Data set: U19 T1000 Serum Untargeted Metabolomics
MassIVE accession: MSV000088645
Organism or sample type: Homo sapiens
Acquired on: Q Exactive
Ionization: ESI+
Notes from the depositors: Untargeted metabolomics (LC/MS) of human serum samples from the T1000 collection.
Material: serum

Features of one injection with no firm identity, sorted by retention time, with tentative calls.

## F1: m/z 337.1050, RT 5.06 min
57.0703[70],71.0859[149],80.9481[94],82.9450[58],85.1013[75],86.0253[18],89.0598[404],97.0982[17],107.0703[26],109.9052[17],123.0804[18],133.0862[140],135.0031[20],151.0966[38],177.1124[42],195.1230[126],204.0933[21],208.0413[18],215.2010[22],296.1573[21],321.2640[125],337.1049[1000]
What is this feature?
Ion formula probably C18H18NaO5+. Another ion of the same compound would help confirm this.
Fragment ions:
  m/z 57.0703 C4H9+
  m/z 71.0859 C5H11+
  m/z 85.1013 C6H13+
  m/z 107.0703 C4H11O3+
  m/z 123.0804 C8H11O+
  m/z 337.1049 precursor

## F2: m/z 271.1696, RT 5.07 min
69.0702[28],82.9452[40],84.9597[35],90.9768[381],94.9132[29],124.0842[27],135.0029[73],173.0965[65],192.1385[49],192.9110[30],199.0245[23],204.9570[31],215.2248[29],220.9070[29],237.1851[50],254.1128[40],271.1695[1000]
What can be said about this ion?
Ion formula probably C18H23O2+. The call may need more than this one scan.

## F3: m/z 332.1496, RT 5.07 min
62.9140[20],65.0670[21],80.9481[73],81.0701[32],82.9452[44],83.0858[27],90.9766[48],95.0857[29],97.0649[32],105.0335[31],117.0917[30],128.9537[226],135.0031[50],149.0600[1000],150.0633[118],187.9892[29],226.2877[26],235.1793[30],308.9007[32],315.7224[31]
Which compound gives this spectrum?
Ion formula probably C18H22NO5+. This scan alone may not settle the call.
Fragment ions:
  m/z 149.0600 C9H9O2+
